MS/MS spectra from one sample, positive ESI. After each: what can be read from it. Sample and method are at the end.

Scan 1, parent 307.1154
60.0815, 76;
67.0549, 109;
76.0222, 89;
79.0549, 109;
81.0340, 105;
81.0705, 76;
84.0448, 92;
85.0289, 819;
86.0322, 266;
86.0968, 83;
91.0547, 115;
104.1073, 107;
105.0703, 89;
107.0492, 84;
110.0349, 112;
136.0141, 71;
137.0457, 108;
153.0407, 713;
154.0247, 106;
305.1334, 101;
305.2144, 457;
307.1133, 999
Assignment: By mass alone: 110.0349 C4H4N3O+, 105.0703 C8H9+, 104.1073 C5H14NO+, 91.0547 C7H7+, 86.0968 C5H12N+, 85.0289 C4H5O2+, 84.0448 C4H6NO+, 81.0705 C6H9+, 81.0340 C5H5O+, 79.0549 C6H7+, 67.0549 C5H7+, 60.0815 C3H10N+. Formula: undetermined. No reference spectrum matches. Retention 137 s.

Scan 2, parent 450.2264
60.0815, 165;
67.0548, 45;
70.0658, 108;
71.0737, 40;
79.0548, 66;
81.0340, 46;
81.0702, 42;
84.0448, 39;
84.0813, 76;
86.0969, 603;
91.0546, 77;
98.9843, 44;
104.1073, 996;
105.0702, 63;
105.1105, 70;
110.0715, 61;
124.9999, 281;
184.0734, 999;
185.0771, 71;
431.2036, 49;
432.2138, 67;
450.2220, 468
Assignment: By mass alone: 110.0715 C5H8N3+, 105.0702 C8H9+, 104.1073 C5H14NO+, 91.0546 C7H7+, 86.0969 C5H12N+, 84.0813 C5H10N+, 79.0548 C6H7+, 70.0658 C4H8N+, 60.0815 C3H10N+. Formula: undetermined. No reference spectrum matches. Retention 139 s.

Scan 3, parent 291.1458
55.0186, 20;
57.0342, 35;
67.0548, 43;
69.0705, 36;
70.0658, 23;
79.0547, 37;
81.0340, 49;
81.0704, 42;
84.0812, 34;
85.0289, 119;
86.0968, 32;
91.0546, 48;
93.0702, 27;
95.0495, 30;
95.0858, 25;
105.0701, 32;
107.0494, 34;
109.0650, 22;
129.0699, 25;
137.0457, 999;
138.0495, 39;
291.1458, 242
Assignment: By mass alone: 85.0289 C4H5O2+. Ranked ion formulas (unconfirmed): C14H19N4O3+ (score 0.16, explains 96%). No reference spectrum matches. Retention 134 s.

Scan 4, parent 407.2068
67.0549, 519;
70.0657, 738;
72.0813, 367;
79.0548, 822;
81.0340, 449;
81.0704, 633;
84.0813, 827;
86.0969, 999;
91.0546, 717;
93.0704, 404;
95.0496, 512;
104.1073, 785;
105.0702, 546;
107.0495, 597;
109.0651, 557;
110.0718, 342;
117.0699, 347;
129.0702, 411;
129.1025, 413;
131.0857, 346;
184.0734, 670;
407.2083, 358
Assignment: By mass alone: 131.0857 C10H11+, 129.1025 C6H13N2O+, 129.0702 C10H9+, 117.0699 C9H9+, 109.0651 C7H9O+, 107.0495 C7H7O+, 105.0702 C8H9+, 104.1073 C5H14NO+, 95.0496 C6H7O+, 93.0704 C7H9+, 91.0546 C7H7+, 86.0969 C5H12N+, 84.0813 C5H10N+, 81.0704 C6H9+, 81.0340 C5H5O+, 79.0548 C6H7+, 72.0813 C4H10N+, 70.0657 C4H8N+, 67.0549 C5H7+. Ranked ion formulas (unconfirmed): C23H27N4O3+ (score 0.41, explains 95%). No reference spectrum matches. Retention 135 s.

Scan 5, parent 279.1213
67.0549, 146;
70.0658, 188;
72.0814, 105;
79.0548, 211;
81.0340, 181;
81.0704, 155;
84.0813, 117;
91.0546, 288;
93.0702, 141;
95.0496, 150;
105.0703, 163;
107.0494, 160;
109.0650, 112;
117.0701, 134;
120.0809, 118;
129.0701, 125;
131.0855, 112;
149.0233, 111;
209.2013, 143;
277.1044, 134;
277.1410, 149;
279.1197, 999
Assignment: Precursor loses C6H10O5 to 117.0701. By mass alone: 131.0855 C10H11+, 129.0701 C10H9+, 120.0809 C8H10N+, 117.0701 C9H9+, 107.0494 C7H7O+, 105.0703 C8H9+, 95.0496 C6H7O+, 93.0702 C7H9+, 91.0546 C7H7+, 84.0813 C5H10N+, 81.0704 C6H9+, 81.0340 C5H5O+, 79.0548 C6H7+, 72.0814 C4H10N+, 70.0658 C4H8N+, 67.0549 C5H7+. Ranked ion formulas (unconfirmed): C14H16N4NaO+ (score 0.09, explains 85%). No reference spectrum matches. Retention 137 s.

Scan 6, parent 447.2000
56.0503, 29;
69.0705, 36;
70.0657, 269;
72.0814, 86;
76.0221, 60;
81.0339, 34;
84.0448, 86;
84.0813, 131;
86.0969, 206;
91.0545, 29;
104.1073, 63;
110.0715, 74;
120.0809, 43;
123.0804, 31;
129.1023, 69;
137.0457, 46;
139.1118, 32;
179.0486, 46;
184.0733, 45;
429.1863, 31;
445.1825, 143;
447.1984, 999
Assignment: By mass alone: 120.0809 C8H10N+, 110.0715 C5H8N3+, 104.1073 C5H14NO+, 91.0545 C7H7+, 86.0969 C5H12N+, 84.0813 C5H10N+, 84.0448 C4H6NO+, 81.0339 C5H5O+, 72.0814 C4H10N+, 70.0657 C4H8N+, 69.0705 C5H9+, 56.0503 C3H6N+. Formula: undetermined. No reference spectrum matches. Retention 134 s.

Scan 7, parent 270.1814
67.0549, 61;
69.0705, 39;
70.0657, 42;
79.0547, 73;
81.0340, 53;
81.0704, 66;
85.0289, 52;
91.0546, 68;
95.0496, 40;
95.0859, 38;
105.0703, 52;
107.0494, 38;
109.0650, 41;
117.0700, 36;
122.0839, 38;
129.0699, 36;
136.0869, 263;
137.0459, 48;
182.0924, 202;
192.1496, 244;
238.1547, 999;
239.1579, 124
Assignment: By mass alone: 136.0869 C7H10N3+, 105.0703 C8H9+, 91.0546 C7H7+, 85.0289 C4H5O2+, 81.0704 C6H9+, 81.0340 C5H5O+, 79.0547 C6H7+, 67.0549 C5H7+. Ranked ion formulas (unconfirmed): C13H24N3O3+ (score 0.21, explains 91%). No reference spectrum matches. Retention 138 s.

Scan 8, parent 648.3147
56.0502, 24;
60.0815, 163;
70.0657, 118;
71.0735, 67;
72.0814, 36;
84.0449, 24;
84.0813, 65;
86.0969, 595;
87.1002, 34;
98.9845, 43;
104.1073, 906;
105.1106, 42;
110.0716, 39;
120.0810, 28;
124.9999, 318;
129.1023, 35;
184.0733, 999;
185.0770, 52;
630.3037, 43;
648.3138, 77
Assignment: By mass alone: 104.1073 C5H14NO+, 86.0969 C5H12N+, 84.0813 C5H10N+, 70.0657 C4H8N+, 60.0815 C3H10N+. Formula: undetermined. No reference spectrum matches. Retention 139 s.

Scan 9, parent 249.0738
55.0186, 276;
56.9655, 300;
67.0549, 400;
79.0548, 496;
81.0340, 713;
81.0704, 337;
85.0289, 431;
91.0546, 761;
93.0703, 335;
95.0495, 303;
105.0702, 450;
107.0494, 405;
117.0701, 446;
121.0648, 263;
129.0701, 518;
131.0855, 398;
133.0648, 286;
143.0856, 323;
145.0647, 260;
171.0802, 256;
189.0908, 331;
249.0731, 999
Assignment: Tentative composition C11H14NaO5+. Another ion of the same compound would help confirm this. Retention 134 s.
Annotated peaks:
- m/z 55.0186 C3H3O+
- m/z 67.0549 C5H7+
- m/z 79.0548 C6H7+
- m/z 81.0340 C5H5O+
- m/z 81.0704 C6H9+
- m/z 85.0289 C4H5O2+
- m/z 91.0546 C7H7+
- m/z 93.0703 C7H9+
- m/z 95.0495 C6H7O+
- m/z 105.0702 C8H9+
- m/z 107.0494 C7H7O+
- m/z 117.0701 C9H9+
- m/z 121.0648 C8H9O+
- m/z 129.0701 C10H9+
- m/z 131.0855 C10H11+
- m/z 133.0648 C9H9O+
- m/z 145.0647 C10H9O+
- m/z 249.0731 C11H14NaO5+ precursor

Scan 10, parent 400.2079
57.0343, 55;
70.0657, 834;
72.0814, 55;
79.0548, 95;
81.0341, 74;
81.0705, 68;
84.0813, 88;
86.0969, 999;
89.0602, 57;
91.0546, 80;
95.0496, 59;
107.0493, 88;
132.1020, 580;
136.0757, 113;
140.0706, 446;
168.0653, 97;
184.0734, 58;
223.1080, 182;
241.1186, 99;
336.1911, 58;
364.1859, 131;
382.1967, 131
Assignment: By mass alone: 95.0496 C6H7O+, 91.0546 C7H7+, 89.0602 C4H9O2+, 86.0969 C5H12N+, 84.0813 C5H10N+, 81.0705 C6H9+, 81.0341 C5H5O+, 79.0548 C6H7+, 72.0814 C4H10N+, 70.0657 C4H8N+, 57.0343 C3H5O+. Ranked ion formulas (unconfirmed): C18H30N3O7+ (score 0.48, explains 96%). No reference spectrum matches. Retention 138 s.

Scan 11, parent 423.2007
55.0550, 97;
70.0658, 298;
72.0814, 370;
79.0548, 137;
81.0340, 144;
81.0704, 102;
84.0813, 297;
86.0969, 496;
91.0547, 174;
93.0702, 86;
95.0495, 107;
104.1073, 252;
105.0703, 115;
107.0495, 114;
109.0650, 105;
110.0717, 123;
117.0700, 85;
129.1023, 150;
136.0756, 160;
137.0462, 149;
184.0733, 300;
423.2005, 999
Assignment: By mass alone: 137.0462 C5H5N4O+, 117.0700 C9H9+, 110.0717 C5H8N3+, 107.0495 C7H7O+, 105.0703 C8H9+, 104.1073 C5H14NO+, 95.0495 C6H7O+, 93.0702 C7H9+, 91.0547 C7H7+, 86.0969 C5H12N+, 84.0813 C5H10N+, 81.0704 C6H9+, 81.0340 C5H5O+, 79.0548 C6H7+, 72.0814 C4H10N+, 70.0658 C4H8N+, 55.0550 C4H7+. Formula: undetermined. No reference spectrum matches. Retention 135 s.

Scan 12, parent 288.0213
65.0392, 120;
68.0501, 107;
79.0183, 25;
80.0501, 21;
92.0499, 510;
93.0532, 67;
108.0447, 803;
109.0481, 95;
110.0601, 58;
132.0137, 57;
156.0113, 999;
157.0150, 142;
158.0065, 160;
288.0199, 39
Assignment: [M+H]+ of C10H10ClN3O3S; best candidate, uncertain: Cc1onc(NS(=O)(=O)c2ccc(N)cc2)c1Cl. This scan alone may not settle the call. Retention 137 s.
Chance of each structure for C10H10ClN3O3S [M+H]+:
- Cc1onc(NS(=O)(=O)c2ccc(N)cc2)c1Cl, p=0.51
- other, p=0.49
Annotated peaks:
- m/z 65.0392 C5H5+
- m/z 68.0501 C4H6N+
- m/z 92.0499 C6H6N+
- m/z 108.0447 C6H6NO+
- m/z 110.0601 C6H8NO+
- m/z 156.0113 C6H6NO2S+
- m/z 288.0199 C10H11ClN3O3S+ precursor

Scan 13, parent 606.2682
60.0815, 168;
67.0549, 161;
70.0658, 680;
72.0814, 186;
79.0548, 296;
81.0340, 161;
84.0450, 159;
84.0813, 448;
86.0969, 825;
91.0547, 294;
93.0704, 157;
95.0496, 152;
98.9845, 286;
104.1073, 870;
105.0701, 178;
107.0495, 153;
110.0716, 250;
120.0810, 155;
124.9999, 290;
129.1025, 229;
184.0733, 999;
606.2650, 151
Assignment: By mass alone: 120.0810 C8H10N+, 110.0716 C5H8N3+, 107.0495 C7H7O+, 105.0701 C8H9+, 104.1073 C5H14NO+, 95.0496 C6H7O+, 93.0704 C7H9+, 91.0547 C7H7+, 86.0969 C5H12N+, 84.0813 C5H10N+, 84.0450 C4H6NO+, 81.0340 C5H5O+, 79.0548 C6H7+, 72.0814 C4H10N+, 70.0658 C4H8N+, 67.0549 C5H7+, 60.0815 C3H10N+. Formula: undetermined. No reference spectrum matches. Retention 139 s.

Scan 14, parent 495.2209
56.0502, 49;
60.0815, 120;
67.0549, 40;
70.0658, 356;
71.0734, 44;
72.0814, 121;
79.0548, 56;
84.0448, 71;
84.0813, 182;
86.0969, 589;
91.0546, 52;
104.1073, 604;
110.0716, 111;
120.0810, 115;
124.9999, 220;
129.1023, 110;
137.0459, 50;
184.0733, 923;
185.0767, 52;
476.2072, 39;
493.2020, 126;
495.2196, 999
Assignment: By mass alone: 120.0810 C8H10N+, 110.0716 C5H8N3+, 104.1073 C5H14NO+, 91.0546 C7H7+, 86.0969 C5H12N+, 84.0813 C5H10N+, 84.0448 C4H6NO+, 79.0548 C6H7+, 72.0814 C4H10N+, 70.0658 C4H8N+, 60.0815 C3H10N+, 56.0502 C3H6N+. Formula: undetermined. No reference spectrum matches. Retention 135 s.

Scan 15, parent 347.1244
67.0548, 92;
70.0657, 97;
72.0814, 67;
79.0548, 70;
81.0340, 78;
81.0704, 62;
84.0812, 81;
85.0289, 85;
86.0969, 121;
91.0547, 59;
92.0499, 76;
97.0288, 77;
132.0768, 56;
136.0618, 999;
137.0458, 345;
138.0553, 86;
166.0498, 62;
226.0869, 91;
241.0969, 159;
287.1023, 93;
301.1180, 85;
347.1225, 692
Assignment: By mass alone: 138.0553 C7H8NO2+, 97.0288 C5H5O2+, 92.0499 C6H6N+, 91.0547 C7H7+, 86.0969 C5H12N+, 85.0289 C4H5O2+, 84.0812 C5H10N+, 81.0704 C6H9+, 81.0340 C5H5O+, 79.0548 C6H7+, 72.0814 C4H10N+, 70.0657 C4H8N+, 67.0548 C5H7+. Formula: undetermined. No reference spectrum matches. Retention 133 s.

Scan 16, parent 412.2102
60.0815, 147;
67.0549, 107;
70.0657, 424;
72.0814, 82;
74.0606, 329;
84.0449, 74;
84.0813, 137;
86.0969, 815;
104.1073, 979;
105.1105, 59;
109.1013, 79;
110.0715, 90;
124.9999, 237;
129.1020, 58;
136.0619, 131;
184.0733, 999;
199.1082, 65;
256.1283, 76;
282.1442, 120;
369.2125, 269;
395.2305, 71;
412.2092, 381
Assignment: Tentative composition C17H35NO8P+. Retention 134 s.
Annotated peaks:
- m/z 60.0815 C3H10N+
- m/z 67.0549 C5H7+
- m/z 70.0657 C4H8N+
- m/z 72.0814 C4H10N+
- m/z 74.0606 C3H8NO+
- m/z 84.0449 C4H6NO+
- m/z 84.0813 C5H10N+
- m/z 86.0969 C5H12N+
- m/z 104.1073 C5H14NO+
- m/z 109.1013 C8H13+
- m/z 124.9999 C2H6O4P+
- m/z 136.0619 C4H10NO4+
- m/z 184.0733 C5H15NO4P+
- m/z 412.2092 C17H35NO8P+ precursor

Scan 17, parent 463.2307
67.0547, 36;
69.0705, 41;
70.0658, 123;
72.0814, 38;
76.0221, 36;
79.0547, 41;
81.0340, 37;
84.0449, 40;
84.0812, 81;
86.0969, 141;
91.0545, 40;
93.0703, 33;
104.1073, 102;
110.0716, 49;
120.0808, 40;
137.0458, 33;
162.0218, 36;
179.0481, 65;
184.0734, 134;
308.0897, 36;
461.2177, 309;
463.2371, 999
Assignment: By mass alone: 120.0808 C8H10N+, 110.0716 C5H8N3+, 104.1073 C5H14NO+, 93.0703 C7H9+, 91.0545 C7H7+, 86.0969 C5H12N+, 84.0812 C5H10N+, 84.0449 C4H6NO+, 81.0340 C5H5O+, 79.0547 C6H7+, 72.0814 C4H10N+, 70.0658 C4H8N+, 69.0705 C5H9+, 67.0547 C5H7+. Formula: undetermined. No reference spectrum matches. Retention 138 s.

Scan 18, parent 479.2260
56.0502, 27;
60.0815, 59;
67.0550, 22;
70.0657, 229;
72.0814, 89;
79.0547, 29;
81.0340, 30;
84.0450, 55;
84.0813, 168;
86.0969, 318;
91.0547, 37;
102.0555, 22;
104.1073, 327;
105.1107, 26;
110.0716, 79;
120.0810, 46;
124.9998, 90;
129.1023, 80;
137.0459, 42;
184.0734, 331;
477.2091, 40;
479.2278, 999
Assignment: By mass alone: 120.0810 C8H10N+, 110.0716 C5H8N3+, 104.1073 C5H14NO+, 102.0555 C4H8NO2+, 91.0547 C7H7+, 86.0969 C5H12N+, 84.0813 C5H10N+, 84.0450 C4H6NO+, 81.0340 C5H5O+, 79.0547 C6H7+, 72.0814 C4H10N+, 70.0657 C4H8N+, 67.0550 C5H7+, 60.0815 C3H10N+, 56.0502 C3H6N+. Formula: undetermined. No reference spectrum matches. Retention 135 s.

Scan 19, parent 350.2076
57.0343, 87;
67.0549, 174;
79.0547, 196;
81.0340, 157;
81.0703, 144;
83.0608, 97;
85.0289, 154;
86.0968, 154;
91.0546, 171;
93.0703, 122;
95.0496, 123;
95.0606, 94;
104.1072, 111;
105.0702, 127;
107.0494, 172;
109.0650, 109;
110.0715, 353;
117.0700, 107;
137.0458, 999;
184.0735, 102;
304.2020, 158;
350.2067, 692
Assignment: By mass alone: 117.0700 C9H9+, 110.0715 C5H8N3+, 109.0650 C7H9O+, 107.0494 C7H7O+, 105.0702 C8H9+, 104.1072 C5H14NO+, 95.0606 C5H7N2+, 95.0496 C6H7O+, 93.0703 C7H9+, 91.0546 C7H7+, 86.0968 C5H12N+, 85.0289 C4H5O2+, 83.0608 C4H7N2+, 81.0703 C6H9+, 81.0340 C5H5O+, 79.0547 C6H7+, 67.0549 C5H7+, 57.0343 C3H5O+. Formula: undetermined. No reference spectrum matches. Retention 137 s.

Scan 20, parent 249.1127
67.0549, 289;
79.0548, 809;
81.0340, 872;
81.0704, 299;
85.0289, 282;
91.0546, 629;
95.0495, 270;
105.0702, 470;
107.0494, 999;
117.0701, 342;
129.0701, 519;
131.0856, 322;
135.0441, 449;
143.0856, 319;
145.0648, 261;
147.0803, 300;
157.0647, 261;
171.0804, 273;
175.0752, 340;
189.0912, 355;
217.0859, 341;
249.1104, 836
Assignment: Precursor loses C5H8O4 to 117.0701. Ranked ion formulas (unconfirmed): C14H17O4+ (score 0.86, explains 100%). Under C14H17O4+: fragment formulas: 217.0859 C13H13O3+, 189.0912 C12H13O2+, 175.0752 C11H11O2+, 171.0804 C12H11O+, 157.0647 C11H9O+, 147.0803 C10H11O+, 145.0648 C10H9O+, 143.0856 C11H11+, 135.0441 C8H7O2+, 131.0856 C10H11+, 129.0701 C10H9+, 117.0701 C9H9+, 107.0494 C7H7O+, 105.0702 C8H9+, 95.0495 C6H7O+, 91.0546 C7H7+, 85.0289 C4H5O2+, 81.0704 C6H9+, 81.0340 C5H5O+, 79.0548 C6H7+, 67.0549 C5H7+. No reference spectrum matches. Retention 136 s.

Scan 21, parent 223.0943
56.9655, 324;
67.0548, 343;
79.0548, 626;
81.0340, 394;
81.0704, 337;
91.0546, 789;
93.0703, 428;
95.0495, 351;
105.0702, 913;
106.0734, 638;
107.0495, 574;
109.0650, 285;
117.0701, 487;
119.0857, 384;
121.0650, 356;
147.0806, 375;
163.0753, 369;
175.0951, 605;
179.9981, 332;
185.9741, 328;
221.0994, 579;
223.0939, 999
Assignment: Ion C10H16NaO4+, likely [M+Na]+ of C10H16O4; structure open. This scan alone may not settle the call. Retention 136 s.
Annotated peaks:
- m/z 67.0548 C5H7+
- m/z 79.0548 C6H7+
- m/z 81.0340 C5H5O+
- m/z 81.0704 C6H9+
- m/z 91.0546 C7H7+
- m/z 93.0703 C7H9+
- m/z 95.0495 C6H7O+
- m/z 105.0702 C8H9+
- m/z 107.0495 C7H7O+
- m/z 109.0650 C7H9O+
- m/z 117.0701 C9H9+
- m/z 119.0857 C9H11+
- m/z 121.0650 C8H9O+
- m/z 147.0806 C10H11O+
- m/z 163.0753 C10H11O2+
- m/z 223.0939 C10H16NaO4+ precursor

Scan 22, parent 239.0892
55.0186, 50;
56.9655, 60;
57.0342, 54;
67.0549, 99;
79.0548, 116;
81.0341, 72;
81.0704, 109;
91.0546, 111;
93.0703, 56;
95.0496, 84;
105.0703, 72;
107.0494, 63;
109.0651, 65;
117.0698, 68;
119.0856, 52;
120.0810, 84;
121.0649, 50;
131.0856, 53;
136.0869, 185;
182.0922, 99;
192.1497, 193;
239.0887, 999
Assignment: By mass alone: 136.0869 C7H10N3+, 120.0810 C8H10N+, 109.0651 C7H9O+, 95.0496 C6H7O+, 93.0703 C7H9+, 81.0704 C6H9+, 81.0341 C5H5O+, 79.0548 C6H7+, 67.0549 C5H7+, 57.0342 C3H5O+, 55.0186 C3H3O+. Formula: undetermined. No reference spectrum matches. Retention 137 s.

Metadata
Organism or sample type: Mus musculus
Instrument: Q Exactive
Study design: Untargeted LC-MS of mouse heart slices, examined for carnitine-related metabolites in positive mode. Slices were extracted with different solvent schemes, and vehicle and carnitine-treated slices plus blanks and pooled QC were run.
Extract: methanol-water (1:1)
Material: heart slices
Method: C8 column, positive mode, Q Exactive
Latitude and longitude as deposited: 35.19 N, 97.44 W
Project: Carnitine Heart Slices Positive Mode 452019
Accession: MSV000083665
